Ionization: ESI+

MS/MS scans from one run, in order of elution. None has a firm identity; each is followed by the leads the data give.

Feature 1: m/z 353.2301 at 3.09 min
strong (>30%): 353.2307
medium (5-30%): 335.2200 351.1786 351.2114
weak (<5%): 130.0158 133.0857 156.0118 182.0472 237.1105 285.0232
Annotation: Ion formula probably C20H33O5+. This scan alone may not settle the call.

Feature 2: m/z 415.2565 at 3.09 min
strong (>30%): 86.0961 [C5H12N+] 89.0600 [C4H9O2+] 133.0859 [C6H13O3+] 144.0780 155.0999 166.0929 177.1125 221.1391 [C11H17N4O+ loss of C8H18O5] 256.1638 [C12H22N3O3+ loss of C7H13NO3] 284.1600 [C13H22N3O4+ loss of C6H13NO2]
Annotation: Ion C19H35N4O6+, likely [M+H]+ of C19H34N4O6; structure open. This scan alone may not settle the call.

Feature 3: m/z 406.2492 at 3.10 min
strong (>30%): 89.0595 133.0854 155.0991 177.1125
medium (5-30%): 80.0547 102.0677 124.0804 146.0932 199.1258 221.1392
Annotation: By mass alone: 89.0595 C4H9O2+.

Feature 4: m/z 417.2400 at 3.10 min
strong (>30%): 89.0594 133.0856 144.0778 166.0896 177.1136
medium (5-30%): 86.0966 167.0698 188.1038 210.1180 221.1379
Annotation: By mass alone: 133.0856 C6H13O3+, 89.0594 C4H9O2+, 86.0966 C5H12N+.

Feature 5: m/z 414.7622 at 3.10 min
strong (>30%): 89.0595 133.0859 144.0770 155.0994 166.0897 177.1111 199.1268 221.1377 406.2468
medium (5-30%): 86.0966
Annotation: By mass alone: 133.0859 C6H13O3+, 89.0595 C4H9O2+, 86.0966 C5H12N+.

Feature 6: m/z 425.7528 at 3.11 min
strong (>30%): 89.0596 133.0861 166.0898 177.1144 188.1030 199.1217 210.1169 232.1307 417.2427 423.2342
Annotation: By mass alone: 133.0861 C6H13O3+, 89.0596 C4H9O2+.

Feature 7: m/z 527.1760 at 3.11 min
strong (>30%): 181.0496 [C9H9O4+]
medium (5-30%): 182.0529 185.0805 [C9H13O4+] 199.0607 325.0923 [C15H17O8+] 343.1021 [C15H19O9+ loss of C9H12O4]
weak (<5%): 153.0548 155.0689 186.0848 344.1048
Annotation: [M+H]+ of C24H30O13; a weak lead is COc1cc(C(=O)OCC2OC(Oc3cc(OC)c(OC)c(OC)c3)C(O)C(O)C2O)cc(OC)c1O or something close to it. Class: Tannins.
Structure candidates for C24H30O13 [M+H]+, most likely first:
COc1cc(C(=O)OCC2OC(Oc3cc(OC)c(OC)c(OC)c3)C(O)C(O)C2O)cc(OC)c1O 0.12
COc1cc(OC)c(OC2OC(COC(=O)c3cc(OC)c(O)c(OC)c3)C(O)C(O)C2O)c(OC)c1 (in silico) 0.04
none of these 0.84

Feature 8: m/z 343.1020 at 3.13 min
strong (>30%): 181.0500 [C9H9O4+ loss of C6H10O5]
medium (5-30%): 95.0472 123.0433 [C7H7O2+] 137.0609 155.0700 [C8H11O3+ loss of C7H8O6] 163.0758 [C10H11O2+ loss of C5H8O7] 182.0497 325.0906 [C15H17O8+ loss of H2O] 341.1948 343.1006 [C15H19O9+ precursor]
Annotation: Ion C15H19O9+, likely [M+H]+ of C15H18O9; structure open.

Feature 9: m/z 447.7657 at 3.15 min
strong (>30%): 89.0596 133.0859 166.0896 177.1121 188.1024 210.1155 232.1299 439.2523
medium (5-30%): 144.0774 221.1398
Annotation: By mass alone: 133.0859 C6H13O3+, 89.0596 C4H9O2+.

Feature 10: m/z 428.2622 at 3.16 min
strong (>30%): 89.0592 [C4H9O2+] 124.0809 133.0862 [C6H13O3+] 155.0990 177.1120
medium (5-30%): 102.0672 146.0937 199.1257 221.1379 [C10H21O5+] 348.1143
Annotation: Ion formula probably C22H38NO7+. This scan alone may not settle the call.

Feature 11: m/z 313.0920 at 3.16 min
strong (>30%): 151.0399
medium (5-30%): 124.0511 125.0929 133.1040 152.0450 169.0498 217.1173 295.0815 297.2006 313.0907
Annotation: Ion formula probably C14H17O8+.

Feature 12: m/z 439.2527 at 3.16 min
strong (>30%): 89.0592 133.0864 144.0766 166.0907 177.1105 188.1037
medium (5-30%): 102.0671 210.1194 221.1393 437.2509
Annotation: By mass alone: 144.0766 C5H10N3O2+, 133.0864 C6H13O3+, 89.0592 C4H9O2+.

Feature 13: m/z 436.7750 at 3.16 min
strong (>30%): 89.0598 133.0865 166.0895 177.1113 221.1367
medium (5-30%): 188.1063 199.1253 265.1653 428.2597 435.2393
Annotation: By mass alone: 89.0598 C4H9O2+.

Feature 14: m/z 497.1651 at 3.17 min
strong (>30%): 151.0388 [C8H7O3+] 185.0810 [C9H13O4+]
medium (5-30%): 152.0414 153.0553 [C8H9O3+] 169.0502 [C8H9O4+] 295.0801 [C14H15O7+] 313.0916 [C14H17O8+ loss of C9H12O4]
weak (<5%): 125.0583 154.0604 251.1574
Annotation: Ion C23H29O12+, likely [M+H]+ of C23H28O12; structure open. This scan alone may not settle the call.

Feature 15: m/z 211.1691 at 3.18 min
strong (>30%): 107.0852 [C8H11+ loss of C5H12O2] 193.1601 211.1709 [C13H23O2+ precursor]
medium (5-30%): 105.0699 [C8H9+ loss of C5H14O2] 123.1119 125.0959 [C8H13O+ loss of C5H10O] 133.1010 [C10H13+ loss of C3H10O2] 135.1159 [C10H15+ loss of C3H8O2] 153.0948 175.1482 [C13H19+ loss of 2 H2O]
Annotation: The ion is C13H23O2+.
Structure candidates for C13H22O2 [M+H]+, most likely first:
Octahydro-2,5,5,8a-tetramethyl-7H-1-benzopyran-7-one, CC1CCC2C(C)(C)CC(=O)CC2(C)O1 0.14
CC1CCC2COC(=O)CCC2(C)C1C 0.04
none of these 0.82

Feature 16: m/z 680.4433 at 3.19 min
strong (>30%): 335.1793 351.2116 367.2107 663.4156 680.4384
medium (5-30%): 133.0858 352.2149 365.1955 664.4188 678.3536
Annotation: Mass differences fit NH3 to 663.4156. By mass alone: 133.0858 C6H13O3+.

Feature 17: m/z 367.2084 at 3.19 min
strong (>30%): 251.1254 [C12H20NaO4+ loss of C6H12O2] 367.2093 [C18H32NaO6+ precursor]
medium (5-30%): 293.1371 309.1685 349.1962 [C18H30NaO5+ loss of H2O] 365.1943
weak (<5%): 167.0682 [C7H12NaO3+] 291.1624 310.1736 365.2339
Annotation: Ion formula probably C18H32NaO6+.

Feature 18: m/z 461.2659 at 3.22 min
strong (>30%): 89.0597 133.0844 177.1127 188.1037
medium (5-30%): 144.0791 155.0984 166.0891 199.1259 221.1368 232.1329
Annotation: By mass alone: 89.0597 C4H9O2+.

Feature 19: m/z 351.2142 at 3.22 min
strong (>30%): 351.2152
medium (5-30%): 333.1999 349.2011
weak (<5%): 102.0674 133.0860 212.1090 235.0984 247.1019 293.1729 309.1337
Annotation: By mass alone: 133.0860 C6H13O3+.

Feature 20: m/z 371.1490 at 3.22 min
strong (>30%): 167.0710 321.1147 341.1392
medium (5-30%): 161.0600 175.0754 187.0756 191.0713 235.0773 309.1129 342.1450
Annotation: Ion formula probably C21H23O6+.

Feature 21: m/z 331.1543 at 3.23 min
strong (>30%): 137.0587 [C8H9O2+ loss of C11H14O3] 151.0757 [C9H11O2+ loss of C10H12O3] 255.1016 [C16H15O3+ loss of C3H8O2] 285.1113 [C17H17O4+ loss of C2H6O] 287.1283 [C17H19O4+ loss of C2H4O] 313.1429 [C19H21O4+ loss of H2O] 331.1518 [C19H23O5+ precursor]
medium (5-30%): 163.0773 189.0907 [C12H13O2+ loss of C7H10O3] 288.1312
Annotation: Ion C19H23O5+, likely [M+H]+ of C19H22O5; structure open.

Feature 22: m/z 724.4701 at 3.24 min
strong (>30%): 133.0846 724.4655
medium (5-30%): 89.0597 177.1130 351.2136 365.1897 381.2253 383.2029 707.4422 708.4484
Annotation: Mass differences fit NH3 to 707.4422. By mass alone: 89.0597 C4H9O2+.

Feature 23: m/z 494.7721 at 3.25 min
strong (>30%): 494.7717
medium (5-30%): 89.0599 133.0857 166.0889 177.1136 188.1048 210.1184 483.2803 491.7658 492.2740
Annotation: By mass alone: 133.0857 C6H13O3+, 89.0599 C4H9O2+.

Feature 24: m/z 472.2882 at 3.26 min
strong (>30%): 89.0592 [C4H9O2+] 133.0856 [C6H13O3+] 155.0993 177.1122
medium (5-30%): 87.0440 [C4H7O2+] 102.0668 124.0814 168.1077 199.1255 221.1376 [C10H21O5+]
Annotation: Ion formula probably C24H42NO8+. This scan alone may not settle the call.

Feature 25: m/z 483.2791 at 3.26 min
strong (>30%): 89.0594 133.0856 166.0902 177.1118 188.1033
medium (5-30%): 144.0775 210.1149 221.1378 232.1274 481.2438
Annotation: By mass alone: 133.0856 C6H13O3+, 89.0594 C4H9O2+.

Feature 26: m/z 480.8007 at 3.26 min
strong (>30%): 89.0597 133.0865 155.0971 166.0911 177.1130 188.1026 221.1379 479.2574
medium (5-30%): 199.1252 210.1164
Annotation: By mass alone: 89.0597 C4H9O2+.

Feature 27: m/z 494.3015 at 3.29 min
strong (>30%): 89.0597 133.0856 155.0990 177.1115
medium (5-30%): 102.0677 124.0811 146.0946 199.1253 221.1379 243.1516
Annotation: By mass alone: 133.0856 C6H13O3+, 89.0597 C4H9O2+.

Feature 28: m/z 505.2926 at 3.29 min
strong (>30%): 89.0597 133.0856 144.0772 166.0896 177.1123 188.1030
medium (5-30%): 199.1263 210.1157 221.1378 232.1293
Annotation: By mass alone: 133.0856 C6H13O3+, 89.0597 C4H9O2+.

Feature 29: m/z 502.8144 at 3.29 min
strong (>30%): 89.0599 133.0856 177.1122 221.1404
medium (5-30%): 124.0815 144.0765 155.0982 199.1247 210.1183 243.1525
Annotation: By mass alone: 144.0765 C5H10N3O2+, 133.0856 C6H13O3+, 89.0599 C4H9O2+.

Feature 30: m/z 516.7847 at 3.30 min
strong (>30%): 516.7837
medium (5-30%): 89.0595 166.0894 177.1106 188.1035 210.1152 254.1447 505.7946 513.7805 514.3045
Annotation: By mass alone: 89.0595 C4H9O2+.
